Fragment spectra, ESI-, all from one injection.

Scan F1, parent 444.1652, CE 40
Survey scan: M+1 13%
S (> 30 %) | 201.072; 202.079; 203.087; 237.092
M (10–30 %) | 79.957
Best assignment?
No confident formula. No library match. Eluted at 3.9 min.

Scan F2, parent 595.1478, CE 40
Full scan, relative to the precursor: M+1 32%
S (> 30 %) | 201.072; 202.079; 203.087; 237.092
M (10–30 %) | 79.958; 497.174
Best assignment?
No confident formula. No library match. Eluted at 3.9 min.

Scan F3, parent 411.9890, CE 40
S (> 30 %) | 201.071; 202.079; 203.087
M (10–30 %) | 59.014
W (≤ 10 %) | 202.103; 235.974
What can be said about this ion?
Small ions: 59.014 C2H3O2-. Formula candidates: C16H11ClNO8S- (score 0.13, explains 82%). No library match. The spectrum may be mixed. Eluted at 4.0 min.

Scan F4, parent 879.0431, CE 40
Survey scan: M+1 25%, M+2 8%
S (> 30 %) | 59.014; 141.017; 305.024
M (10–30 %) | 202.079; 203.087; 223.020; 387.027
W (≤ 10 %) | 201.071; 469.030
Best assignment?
Likely salt cluster ion: C22H33O22Na10-. Eluted at 4.0 min.

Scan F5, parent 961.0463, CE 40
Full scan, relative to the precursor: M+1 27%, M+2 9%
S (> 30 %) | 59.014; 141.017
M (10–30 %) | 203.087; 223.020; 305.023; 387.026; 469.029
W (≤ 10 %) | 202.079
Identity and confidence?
Likely salt cluster ion: C24H36O24Na11-. Eluted at 4.0 min.

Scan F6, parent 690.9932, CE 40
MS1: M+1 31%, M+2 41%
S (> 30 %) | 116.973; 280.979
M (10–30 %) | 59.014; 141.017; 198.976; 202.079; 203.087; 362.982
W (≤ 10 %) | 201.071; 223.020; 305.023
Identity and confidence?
Likely salt cluster ion: C16H24O16ClNa8-. Eluted at 4.0 min.

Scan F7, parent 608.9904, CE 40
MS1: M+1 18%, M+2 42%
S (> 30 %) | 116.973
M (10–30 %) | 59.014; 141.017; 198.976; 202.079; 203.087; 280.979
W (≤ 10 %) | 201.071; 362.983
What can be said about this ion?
Likely salt cluster ion: C14H21O14ClNa7-. Eluted at 4.0 min.

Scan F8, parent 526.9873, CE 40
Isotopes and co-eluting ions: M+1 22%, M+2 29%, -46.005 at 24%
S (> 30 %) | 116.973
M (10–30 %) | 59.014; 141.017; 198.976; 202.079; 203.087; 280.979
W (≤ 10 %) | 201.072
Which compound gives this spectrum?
Likely salt cluster ion: C12H18O12ClNa6-. Eluted at 4.0 min.

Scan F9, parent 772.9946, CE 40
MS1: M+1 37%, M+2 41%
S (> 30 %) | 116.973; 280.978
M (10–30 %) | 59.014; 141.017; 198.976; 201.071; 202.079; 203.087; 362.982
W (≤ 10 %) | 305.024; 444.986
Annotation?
Likely salt cluster ion: C18H27O18ClNa9-. Eluted at 4.0 min.

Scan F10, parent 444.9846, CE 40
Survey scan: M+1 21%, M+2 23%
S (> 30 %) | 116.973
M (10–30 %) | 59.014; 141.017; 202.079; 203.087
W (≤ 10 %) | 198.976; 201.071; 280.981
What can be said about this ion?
Likely salt cluster ion: C10H15O10ClNa5-. Eluted at 4.0 min.

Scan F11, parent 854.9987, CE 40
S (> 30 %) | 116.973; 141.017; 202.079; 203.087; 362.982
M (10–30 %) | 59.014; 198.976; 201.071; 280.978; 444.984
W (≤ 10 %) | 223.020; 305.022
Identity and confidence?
Likely salt cluster ion: C20H30O20ClNa10-. Eluted at 4.0 min.

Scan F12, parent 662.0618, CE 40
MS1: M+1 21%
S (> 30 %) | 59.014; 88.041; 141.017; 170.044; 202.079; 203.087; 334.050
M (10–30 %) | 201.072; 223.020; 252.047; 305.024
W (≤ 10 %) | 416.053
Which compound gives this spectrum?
Small ions: 88.041 C3H6NO2-, 59.014 C2H3O2-. No confident formula. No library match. Eluted at 4.1 min.

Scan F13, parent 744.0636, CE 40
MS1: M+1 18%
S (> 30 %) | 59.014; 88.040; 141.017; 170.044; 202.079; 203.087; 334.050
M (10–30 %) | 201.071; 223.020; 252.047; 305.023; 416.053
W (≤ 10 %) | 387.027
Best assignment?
Small ions: 88.040 C3H6NO2-, 59.014 C2H3O2-. No confident formula. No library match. Eluted at 4.1 min.

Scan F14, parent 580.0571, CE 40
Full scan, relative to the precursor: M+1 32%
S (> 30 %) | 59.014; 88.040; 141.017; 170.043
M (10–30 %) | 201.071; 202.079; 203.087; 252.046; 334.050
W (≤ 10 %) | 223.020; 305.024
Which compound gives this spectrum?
Small ions: 88.040 C3H6NO2-, 59.014 C2H3O2-. No confident formula. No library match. Eluted at 4.1 min.

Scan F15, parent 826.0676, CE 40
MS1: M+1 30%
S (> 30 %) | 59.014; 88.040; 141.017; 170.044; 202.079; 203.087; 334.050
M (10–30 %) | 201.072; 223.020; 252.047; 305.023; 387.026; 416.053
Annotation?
Small ions: 88.040 C3H6NO2-, 59.014 C2H3O2-. No confident formula. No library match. Eluted at 4.1 min.

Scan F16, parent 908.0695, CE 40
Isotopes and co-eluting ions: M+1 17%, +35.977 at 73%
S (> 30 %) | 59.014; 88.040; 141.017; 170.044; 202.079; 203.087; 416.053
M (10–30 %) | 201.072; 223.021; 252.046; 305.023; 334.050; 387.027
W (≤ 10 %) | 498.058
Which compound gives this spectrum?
Small ions: 88.040 C3H6NO2-, 59.014 C2H3O2-. No confident formula. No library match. Eluted at 4.1 min.

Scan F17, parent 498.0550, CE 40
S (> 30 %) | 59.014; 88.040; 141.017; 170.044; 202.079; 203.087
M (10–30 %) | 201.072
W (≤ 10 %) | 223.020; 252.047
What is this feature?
Small ions: 88.040 C3H6NO2-, 59.014 C2H3O2-. No confident formula. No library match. Eluted at 4.1 min.

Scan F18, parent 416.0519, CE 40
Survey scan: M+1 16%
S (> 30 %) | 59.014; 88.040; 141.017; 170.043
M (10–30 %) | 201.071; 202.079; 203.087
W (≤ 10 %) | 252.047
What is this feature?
Small ions: 88.040 C3H6NO2-, 59.014 C2H3O2-. No confident formula. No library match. Eluted at 4.1 min.

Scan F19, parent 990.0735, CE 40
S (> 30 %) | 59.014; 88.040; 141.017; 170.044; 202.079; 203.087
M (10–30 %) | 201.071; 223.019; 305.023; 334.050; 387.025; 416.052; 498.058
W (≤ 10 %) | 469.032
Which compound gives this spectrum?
Small ions: 88.040 C3H6NO2-, 59.014 C2H3O2-. No confident formula. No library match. Eluted at 4.1 min.

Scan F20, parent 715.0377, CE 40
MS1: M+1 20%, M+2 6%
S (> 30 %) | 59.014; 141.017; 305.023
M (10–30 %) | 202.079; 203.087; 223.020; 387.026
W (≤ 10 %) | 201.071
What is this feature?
Likely salt cluster ion: C18H27O18Na8-. Eluted at 4.1 min.

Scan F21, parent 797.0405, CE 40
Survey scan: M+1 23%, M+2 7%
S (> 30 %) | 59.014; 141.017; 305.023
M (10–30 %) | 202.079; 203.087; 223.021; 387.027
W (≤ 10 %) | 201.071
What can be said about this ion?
Likely salt cluster ion: C20H30O20Na9-. Eluted at 4.1 min.

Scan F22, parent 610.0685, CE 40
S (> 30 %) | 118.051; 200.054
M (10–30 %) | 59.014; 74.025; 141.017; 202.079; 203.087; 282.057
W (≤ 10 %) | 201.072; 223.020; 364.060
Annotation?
Small ions: 118.051 C4H8NO3-, 74.025 C2H4NO2-, 59.014 C2H3O2-. No confident formula. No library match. Eluted at 4.1 min.

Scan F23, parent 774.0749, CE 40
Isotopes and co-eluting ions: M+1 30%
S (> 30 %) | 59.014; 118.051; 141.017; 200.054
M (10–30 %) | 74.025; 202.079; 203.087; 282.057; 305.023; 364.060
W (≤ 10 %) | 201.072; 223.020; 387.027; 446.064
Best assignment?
Small ions: 118.051 C4H8NO3-, 74.025 C2H4NO2-, 59.014 C2H3O2-. No confident formula. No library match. Eluted at 4.1 min.

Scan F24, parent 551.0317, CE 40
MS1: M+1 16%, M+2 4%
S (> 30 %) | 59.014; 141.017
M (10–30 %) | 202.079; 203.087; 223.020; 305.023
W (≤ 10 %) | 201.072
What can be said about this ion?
Likely salt cluster ion: C14H21O14Na6-. Eluted at 4.1 min.

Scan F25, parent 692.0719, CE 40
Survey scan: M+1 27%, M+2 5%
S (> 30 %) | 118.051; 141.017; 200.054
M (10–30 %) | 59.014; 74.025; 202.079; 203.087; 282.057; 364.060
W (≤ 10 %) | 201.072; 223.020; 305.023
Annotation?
Small ions: 118.051 C4H8NO3-, 74.025 C2H4NO2-, 59.014 C2H3O2-. No confident formula. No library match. Eluted at 4.1 min.

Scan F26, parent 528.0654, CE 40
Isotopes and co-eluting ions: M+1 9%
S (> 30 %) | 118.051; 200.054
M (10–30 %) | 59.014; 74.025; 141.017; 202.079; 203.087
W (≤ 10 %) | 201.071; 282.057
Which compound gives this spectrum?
Small ions: 118.051 C4H8NO3-, 74.025 C2H4NO2-, 59.014 C2H3O2-. No confident formula. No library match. Eluted at 4.1 min.

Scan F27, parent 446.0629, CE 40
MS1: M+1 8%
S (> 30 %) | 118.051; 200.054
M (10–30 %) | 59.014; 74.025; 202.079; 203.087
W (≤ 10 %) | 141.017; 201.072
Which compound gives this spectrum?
Small ions: 118.051 C4H8NO3-, 74.025 C2H4NO2-, 59.014 C2H3O2-. No confident formula. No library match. Eluted at 4.1 min.

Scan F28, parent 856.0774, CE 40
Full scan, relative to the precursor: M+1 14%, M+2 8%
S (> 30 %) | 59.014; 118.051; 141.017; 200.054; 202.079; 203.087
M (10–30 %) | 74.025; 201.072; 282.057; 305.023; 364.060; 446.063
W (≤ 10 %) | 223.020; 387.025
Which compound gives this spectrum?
Small ions: 118.051 C4H8NO3-, 74.025 C2H4NO2-, 59.014 C2H3O2-. No confident formula. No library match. Eluted at 4.1 min.

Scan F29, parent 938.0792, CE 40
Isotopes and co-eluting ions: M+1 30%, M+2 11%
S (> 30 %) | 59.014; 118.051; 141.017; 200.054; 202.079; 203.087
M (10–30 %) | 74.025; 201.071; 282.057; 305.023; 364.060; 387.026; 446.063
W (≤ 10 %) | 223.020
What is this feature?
Small ions: 118.051 C4H8NO3-, 74.025 C2H4NO2-, 59.014 C2H3O2-. No confident formula. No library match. Eluted at 4.1 min.

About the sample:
Instrument: Thermo Orbitrap Exploris 120
Run details: run type: pooled QC; chromatography: HILIC; Atlantis Premier BEH Z-HILIC Column (2.1 × 100 mm, 1.7 μm); material: Colon
Study: Metabolic Flux Analysis of Glycolysis and the Pentose Phosphate Pathway Using U-¹³C-Glucose Stable Isotope Tracing in WT type and TIGAR-knockout HIEC-6 cells
Repository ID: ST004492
